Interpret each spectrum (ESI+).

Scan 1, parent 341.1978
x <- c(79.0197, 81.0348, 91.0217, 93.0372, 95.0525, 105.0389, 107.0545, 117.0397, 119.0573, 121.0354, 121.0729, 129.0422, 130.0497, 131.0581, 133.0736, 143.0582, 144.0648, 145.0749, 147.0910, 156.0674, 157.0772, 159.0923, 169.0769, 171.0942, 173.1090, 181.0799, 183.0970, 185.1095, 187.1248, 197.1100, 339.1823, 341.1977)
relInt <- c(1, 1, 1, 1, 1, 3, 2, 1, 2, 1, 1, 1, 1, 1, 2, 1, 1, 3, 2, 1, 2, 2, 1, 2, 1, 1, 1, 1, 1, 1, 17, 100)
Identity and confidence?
Tentative composition C18H29O6+. May be an in-source fragment. Retention 4.7 min.

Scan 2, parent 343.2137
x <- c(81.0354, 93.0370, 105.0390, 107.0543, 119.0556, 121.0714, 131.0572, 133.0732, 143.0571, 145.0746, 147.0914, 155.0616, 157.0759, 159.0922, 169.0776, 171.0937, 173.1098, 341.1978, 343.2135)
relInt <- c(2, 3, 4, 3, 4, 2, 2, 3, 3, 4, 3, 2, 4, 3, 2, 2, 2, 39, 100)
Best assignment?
Small ions: 157.0759 C10H9N2+. Formula: undetermined. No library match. Retention 4.6 min.

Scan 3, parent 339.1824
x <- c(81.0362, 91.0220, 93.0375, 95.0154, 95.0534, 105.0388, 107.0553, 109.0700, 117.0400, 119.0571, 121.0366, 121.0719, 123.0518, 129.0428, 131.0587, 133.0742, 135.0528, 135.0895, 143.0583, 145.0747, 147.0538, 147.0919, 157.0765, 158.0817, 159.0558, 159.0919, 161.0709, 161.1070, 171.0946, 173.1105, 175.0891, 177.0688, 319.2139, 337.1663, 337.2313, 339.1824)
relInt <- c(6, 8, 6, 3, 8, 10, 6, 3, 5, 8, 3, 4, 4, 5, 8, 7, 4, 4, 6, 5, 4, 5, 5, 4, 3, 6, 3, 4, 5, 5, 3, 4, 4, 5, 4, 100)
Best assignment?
Small ions: 161.1070 C10H13N2+, 157.0765 C10H9N2+. Formula: undetermined. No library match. Retention 4.8 min.

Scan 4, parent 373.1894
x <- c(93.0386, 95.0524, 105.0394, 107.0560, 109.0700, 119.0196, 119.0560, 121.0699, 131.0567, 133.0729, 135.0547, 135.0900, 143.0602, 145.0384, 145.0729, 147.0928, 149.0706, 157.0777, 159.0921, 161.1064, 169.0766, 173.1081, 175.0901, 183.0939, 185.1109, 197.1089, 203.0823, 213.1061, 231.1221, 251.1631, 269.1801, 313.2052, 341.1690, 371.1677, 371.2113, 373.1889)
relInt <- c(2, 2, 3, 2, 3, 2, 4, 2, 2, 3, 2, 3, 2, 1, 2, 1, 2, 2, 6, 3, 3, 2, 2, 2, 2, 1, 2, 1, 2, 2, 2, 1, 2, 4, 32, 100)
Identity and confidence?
Small ions: 169.0766 C11H9N2+, 143.0602 C9H7N2+. Formula: undetermined. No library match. Retention 4.7 min.

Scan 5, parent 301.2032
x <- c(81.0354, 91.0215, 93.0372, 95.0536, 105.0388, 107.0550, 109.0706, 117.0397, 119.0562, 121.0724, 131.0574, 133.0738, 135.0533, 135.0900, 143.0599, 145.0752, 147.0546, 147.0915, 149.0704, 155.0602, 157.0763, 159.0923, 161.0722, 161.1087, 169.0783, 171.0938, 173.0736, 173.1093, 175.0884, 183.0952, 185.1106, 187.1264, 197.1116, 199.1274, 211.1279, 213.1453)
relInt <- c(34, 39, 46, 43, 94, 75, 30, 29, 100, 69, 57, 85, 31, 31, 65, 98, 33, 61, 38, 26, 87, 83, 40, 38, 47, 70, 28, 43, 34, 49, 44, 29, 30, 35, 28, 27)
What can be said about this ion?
Small ions: 157.0763 C10H9N2+, 143.0599 C9H7N2+. Formula: undetermined. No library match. Retention 4.5 min.

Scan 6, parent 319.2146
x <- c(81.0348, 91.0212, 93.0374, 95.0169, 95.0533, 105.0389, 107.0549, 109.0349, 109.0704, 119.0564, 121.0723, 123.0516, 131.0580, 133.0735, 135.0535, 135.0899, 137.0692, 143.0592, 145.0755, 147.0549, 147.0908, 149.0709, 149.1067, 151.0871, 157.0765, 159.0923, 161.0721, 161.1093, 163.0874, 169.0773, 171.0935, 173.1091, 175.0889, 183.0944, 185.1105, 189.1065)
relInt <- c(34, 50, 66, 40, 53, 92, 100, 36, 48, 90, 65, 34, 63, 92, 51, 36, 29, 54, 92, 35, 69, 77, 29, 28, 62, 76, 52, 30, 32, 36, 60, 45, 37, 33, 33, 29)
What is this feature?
Small ions: 157.0765 C10H9N2+, 151.0871 C8H11N2O+, 149.1067 C9H13N2+, 145.0755 C9H9N2+. Formula: undetermined. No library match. Retention 4.7 min.

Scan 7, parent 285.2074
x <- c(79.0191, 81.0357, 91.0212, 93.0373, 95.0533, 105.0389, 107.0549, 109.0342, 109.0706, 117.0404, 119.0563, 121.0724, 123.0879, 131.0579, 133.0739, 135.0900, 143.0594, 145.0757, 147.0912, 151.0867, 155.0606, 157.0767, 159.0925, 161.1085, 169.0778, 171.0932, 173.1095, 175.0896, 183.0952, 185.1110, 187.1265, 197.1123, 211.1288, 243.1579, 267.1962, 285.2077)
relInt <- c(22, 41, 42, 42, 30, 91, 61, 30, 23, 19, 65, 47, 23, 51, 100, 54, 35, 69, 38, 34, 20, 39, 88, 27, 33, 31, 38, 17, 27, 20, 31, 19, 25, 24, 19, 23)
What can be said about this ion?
Precursor loses H2O to 267.1962. Small ions: 145.0757 C9H9N2+. Formula: undetermined. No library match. Retention 4.6 min.

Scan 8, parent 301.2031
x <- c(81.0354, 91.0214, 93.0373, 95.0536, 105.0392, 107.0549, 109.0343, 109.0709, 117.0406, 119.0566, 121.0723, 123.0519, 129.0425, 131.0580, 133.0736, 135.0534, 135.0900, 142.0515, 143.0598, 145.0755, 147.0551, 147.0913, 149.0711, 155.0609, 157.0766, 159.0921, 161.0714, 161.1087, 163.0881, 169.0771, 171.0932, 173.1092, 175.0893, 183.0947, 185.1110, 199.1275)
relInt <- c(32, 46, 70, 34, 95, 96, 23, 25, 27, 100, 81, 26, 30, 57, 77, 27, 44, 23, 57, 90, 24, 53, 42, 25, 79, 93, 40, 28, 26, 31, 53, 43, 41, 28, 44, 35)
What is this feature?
Small ions: 157.0766 C10H9N2+, 155.0609 C10H7N2+, 145.0755 C9H9N2+, 143.0598 C9H7N2+. Formula: undetermined. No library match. Retention 4.8 min.

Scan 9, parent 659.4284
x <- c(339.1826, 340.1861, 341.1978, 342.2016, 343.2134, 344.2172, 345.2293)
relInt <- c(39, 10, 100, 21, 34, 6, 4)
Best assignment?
Tentative composition C40H60NaO6+. This ion alone may not settle the call. Retention 4.7 min.

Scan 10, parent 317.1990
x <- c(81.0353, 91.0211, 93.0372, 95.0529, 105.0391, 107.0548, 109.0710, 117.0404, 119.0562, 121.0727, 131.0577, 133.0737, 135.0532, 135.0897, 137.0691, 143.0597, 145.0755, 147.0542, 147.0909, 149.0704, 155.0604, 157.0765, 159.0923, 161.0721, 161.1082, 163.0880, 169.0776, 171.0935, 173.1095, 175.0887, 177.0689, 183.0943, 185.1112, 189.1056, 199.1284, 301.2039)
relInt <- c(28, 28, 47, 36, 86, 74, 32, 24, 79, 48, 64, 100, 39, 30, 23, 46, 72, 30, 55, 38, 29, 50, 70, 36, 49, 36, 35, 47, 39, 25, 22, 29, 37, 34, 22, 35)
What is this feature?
Small ions: 157.0765 C10H9N2+, 145.0755 C9H9N2+. Formula: undetermined. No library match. Retention 4.6 min.

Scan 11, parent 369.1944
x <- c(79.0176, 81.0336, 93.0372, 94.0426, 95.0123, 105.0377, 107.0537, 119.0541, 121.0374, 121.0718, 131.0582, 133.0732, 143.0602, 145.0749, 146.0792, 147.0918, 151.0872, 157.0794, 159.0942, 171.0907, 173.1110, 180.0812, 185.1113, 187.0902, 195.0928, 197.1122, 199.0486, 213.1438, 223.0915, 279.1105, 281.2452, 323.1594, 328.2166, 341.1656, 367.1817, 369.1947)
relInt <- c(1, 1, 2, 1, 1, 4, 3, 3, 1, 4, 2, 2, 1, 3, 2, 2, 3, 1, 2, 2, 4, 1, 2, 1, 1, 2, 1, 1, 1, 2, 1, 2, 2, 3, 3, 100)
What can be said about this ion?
Small ions: 151.0872 C8H11N2O+, 143.0602 C9H7N2+, 95.0123 C5H3O2+, 81.0336 C5H5O+, 79.0176 C5H3O+. Formula: undetermined. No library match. Retention 4.8 min.

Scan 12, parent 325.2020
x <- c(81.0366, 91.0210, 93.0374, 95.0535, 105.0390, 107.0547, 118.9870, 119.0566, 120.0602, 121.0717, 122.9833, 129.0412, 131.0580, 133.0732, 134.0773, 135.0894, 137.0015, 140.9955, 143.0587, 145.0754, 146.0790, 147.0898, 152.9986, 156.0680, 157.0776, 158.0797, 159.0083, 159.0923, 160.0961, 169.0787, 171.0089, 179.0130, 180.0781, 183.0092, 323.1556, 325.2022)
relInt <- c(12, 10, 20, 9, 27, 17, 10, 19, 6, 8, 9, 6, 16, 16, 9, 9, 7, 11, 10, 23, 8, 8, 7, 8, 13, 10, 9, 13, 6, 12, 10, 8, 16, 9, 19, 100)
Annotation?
Formula: undetermined. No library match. Retention 4.7 min.

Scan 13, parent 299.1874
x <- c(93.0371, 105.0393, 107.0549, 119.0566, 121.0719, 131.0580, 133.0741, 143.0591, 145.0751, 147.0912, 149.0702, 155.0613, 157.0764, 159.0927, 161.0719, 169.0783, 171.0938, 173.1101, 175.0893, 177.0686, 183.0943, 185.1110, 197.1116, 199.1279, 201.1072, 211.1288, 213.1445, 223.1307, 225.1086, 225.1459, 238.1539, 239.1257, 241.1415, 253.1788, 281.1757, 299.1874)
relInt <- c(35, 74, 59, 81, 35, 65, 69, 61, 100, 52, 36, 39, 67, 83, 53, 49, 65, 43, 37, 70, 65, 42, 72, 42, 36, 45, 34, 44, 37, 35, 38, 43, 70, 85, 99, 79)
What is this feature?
Precursor loses H2O to 281.1757. Small ions: 157.0764 C10H9N2+. Formula: undetermined. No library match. Retention 4.5 min.

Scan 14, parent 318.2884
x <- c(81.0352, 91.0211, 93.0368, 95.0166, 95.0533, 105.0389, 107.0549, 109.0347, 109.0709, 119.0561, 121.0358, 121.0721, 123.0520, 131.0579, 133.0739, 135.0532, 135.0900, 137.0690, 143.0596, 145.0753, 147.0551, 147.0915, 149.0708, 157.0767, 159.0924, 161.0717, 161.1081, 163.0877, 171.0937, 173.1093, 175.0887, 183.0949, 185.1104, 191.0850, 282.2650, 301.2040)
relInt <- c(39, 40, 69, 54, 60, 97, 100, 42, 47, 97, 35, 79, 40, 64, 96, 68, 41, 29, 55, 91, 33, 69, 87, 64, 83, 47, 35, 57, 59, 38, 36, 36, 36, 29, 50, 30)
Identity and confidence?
Formula: undetermined. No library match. Retention 4.7 min.

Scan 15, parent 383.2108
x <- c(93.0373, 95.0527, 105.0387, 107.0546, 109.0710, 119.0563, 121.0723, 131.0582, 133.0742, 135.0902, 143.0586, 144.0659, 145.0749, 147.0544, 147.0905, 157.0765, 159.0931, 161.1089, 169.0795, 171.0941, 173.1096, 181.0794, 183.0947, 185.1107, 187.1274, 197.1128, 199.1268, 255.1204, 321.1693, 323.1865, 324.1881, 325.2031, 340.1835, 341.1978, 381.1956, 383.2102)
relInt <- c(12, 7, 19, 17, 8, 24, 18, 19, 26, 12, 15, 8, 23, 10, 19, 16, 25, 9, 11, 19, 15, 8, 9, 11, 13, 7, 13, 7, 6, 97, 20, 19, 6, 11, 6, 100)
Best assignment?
Small ions: 157.0765 C10H9N2+, 144.0659 C6H10NO3+. Formula: undetermined. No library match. Retention 4.5 min.

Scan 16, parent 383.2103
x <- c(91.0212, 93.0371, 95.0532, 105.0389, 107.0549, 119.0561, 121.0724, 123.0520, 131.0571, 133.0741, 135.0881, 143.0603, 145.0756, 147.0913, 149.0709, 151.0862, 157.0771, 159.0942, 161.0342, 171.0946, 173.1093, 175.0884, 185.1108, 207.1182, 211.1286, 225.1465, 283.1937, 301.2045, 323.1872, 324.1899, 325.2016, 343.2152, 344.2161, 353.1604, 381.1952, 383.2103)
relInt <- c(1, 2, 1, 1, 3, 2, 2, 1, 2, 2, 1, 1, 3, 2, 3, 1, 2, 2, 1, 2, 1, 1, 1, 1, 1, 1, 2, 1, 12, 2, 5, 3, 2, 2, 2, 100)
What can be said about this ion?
Small ions: 151.0862 C8H11N2O+, 145.0756 C9H9N2+, 143.0603 C9H7N2+. Formula: undetermined. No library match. Retention 4.9 min.

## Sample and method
Species: Sarcophyton glaucum
Instrument: maXis
Preparation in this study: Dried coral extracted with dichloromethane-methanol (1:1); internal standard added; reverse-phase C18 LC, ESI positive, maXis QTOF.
Extract: dichloromethane-methanol (1:1)
Genotype: clade F
Material: soft coral tissue, dried
Method: C18 reverse phase, ESI positive, maXis
Latitude and longitude as deposited: 7.27 N, 134.53 E
Project: Sarcophyton coral samples from Palau
Repository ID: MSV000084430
